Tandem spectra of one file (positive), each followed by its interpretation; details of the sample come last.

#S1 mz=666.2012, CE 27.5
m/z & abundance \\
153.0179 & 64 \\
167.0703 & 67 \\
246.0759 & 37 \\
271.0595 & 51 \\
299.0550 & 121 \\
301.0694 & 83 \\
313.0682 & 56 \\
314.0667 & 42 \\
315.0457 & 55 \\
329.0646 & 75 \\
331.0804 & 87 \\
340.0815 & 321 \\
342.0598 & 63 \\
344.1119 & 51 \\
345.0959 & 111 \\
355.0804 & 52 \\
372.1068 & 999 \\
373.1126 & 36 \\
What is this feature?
Best ion formula, uncertain: C30H36NO16+.

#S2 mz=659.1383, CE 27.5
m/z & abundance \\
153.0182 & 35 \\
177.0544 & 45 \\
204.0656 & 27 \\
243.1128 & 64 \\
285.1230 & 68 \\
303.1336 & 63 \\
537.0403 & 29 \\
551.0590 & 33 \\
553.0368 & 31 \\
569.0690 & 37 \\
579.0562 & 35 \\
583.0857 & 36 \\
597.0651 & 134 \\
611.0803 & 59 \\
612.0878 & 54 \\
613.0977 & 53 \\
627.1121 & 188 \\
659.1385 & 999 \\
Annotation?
Losses from the precursor: CH4O to 627.1121, C2H6O to 613.0977. No confident formula. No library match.

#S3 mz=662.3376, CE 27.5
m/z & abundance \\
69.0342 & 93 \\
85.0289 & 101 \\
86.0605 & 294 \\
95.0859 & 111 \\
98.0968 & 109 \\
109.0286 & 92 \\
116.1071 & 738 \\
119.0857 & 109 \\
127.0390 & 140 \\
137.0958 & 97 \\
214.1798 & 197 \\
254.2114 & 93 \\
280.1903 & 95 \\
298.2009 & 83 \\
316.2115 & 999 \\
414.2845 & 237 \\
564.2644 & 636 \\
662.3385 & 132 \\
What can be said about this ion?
By mass alone: 127.0390 C6H7O3+, 116.1071 C6H14NO+, 86.0605 C4H8NO+. Tentative formulas, best first: C31H52NO14+ 0.73. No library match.

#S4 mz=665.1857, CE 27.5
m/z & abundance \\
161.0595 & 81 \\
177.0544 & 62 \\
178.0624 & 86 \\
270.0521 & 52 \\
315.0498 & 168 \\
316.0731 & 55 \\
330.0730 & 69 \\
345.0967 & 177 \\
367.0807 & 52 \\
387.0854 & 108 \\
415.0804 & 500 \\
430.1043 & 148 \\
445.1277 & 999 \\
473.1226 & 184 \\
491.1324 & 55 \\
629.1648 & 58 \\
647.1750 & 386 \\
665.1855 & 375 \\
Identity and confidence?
Losses from the precursor: H2O to 647.1750. C34H33O14+; most likely C34H32O14 as [M+H]+. No structure assigned.

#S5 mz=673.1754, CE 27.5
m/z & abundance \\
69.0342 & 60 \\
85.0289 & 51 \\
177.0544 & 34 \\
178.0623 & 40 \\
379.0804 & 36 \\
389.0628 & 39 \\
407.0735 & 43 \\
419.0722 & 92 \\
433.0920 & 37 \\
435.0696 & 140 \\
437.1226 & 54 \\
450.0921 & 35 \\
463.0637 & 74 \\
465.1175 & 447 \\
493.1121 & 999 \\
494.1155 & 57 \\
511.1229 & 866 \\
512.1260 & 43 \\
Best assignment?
Losses from the precursor: C6H10O5 to 511.1229, C6H12O6 to 493.1121. Best ion formula, uncertain: C32H33O16+.

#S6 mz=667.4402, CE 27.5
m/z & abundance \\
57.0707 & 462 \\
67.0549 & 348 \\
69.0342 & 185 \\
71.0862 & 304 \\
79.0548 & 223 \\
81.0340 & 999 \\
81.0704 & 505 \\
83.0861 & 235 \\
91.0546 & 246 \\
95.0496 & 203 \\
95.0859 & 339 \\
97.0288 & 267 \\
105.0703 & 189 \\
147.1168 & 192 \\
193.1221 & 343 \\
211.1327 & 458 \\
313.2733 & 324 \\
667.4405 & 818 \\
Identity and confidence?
By mass alone: 95.0859 C7H11+, 81.0704 C6H9+, 81.0340 C5H5O+. No confident formula. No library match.

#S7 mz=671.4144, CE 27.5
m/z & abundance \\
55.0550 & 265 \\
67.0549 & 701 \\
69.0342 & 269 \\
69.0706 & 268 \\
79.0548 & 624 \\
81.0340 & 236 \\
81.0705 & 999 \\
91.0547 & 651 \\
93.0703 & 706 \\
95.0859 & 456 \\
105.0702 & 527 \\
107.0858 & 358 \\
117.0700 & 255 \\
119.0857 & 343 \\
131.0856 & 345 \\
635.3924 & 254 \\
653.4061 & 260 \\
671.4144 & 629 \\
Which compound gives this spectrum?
Losses from the precursor: H2O to 653.4061, 2 H2O to 635.3924. By mass alone: 105.0702 C8H9+, 93.0703 C7H9+, 91.0547 C7H7+. Commonly read as 91.0547 (benzyl or tropylium), though other structures fit. No confident formula. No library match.

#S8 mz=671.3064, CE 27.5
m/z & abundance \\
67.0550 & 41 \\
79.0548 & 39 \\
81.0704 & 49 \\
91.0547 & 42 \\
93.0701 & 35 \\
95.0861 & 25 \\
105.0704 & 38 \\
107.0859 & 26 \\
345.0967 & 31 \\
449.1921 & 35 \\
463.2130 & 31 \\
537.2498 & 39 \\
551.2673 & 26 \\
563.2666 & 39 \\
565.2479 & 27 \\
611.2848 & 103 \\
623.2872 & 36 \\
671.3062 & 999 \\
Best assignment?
Losses from the precursor: C2H4O2 to 611.2848. By mass alone: 105.0704 C8H9+, 91.0547 C7H7+, 81.0704 C6H9+. Commonly read as 91.0547 (benzyl or tropylium), though other structures fit. No confident formula. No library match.

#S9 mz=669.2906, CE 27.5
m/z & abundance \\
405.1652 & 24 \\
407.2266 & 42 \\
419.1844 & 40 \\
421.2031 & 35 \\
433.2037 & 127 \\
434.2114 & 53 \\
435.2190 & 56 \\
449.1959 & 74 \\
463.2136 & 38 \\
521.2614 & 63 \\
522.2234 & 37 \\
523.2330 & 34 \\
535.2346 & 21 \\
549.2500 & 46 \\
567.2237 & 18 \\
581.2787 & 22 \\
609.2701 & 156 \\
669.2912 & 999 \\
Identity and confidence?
Losses from the precursor: C2H4O2 to 609.2701, C6H10O4 to 523.2330. C37H41N4O8+; most likely C37H40N4O8 as [M+H]+. No structure assigned.

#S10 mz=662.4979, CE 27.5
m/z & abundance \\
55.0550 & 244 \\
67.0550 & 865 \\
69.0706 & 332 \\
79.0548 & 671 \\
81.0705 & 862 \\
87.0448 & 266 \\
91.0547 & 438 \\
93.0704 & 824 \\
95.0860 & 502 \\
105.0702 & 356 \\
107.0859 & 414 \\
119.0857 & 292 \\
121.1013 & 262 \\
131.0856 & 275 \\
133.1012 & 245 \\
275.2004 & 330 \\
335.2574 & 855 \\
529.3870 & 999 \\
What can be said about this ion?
Best ion formula, uncertain: C39H68NO7+.

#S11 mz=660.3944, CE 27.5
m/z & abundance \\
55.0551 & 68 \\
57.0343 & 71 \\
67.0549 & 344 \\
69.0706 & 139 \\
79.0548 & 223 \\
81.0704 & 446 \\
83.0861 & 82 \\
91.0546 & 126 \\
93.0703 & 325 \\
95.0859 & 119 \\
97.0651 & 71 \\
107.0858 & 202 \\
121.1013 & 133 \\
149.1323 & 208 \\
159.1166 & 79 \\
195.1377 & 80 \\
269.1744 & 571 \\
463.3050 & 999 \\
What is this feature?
C33H58NO12+; most likely C33H54O12 as [M+NH4]+. No structure assigned.

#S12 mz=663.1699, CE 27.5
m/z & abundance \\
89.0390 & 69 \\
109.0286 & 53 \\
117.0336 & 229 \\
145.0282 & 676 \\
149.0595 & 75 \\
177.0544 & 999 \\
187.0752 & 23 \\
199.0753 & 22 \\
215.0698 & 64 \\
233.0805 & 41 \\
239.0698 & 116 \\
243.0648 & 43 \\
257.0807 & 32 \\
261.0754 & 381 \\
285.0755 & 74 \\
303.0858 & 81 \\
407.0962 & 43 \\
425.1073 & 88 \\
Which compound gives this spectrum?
Best ion formula, uncertain: C34H31O14+.

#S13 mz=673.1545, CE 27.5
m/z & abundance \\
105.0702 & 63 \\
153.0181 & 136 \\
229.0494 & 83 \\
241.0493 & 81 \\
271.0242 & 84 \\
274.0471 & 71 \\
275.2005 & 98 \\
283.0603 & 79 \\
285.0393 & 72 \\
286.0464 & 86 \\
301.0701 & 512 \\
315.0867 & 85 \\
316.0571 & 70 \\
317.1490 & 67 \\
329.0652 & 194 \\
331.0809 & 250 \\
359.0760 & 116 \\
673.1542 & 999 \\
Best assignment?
By mass alone: 105.0702 C8H9+. Tentative formulas, best first: C35H29O14+ 0.71. Top candidate: [M+H]+ of C35H28O14. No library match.

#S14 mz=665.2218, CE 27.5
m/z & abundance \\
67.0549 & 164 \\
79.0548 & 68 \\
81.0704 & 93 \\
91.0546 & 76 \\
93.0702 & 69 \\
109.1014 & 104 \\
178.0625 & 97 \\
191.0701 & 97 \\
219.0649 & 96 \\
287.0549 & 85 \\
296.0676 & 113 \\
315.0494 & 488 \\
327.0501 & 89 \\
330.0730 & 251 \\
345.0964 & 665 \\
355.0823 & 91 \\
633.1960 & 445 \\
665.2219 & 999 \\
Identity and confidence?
Losses from the precursor: CH4O to 633.1960. By mass alone: 109.1014 C8H13+, 91.0546 C7H7+, 81.0704 C6H9+. Tentative formulas, best first: C35H37O13+ 0.73. Top candidate: [M+H]+ of C35H36O13. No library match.

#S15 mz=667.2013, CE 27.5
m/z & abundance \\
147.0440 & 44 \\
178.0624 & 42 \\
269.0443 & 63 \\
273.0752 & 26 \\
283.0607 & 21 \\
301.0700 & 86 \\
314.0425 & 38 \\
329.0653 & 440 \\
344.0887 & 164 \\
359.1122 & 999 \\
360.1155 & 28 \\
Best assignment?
C34H35O14+; most likely C34H34O14 as [M+H]+. No structure assigned.
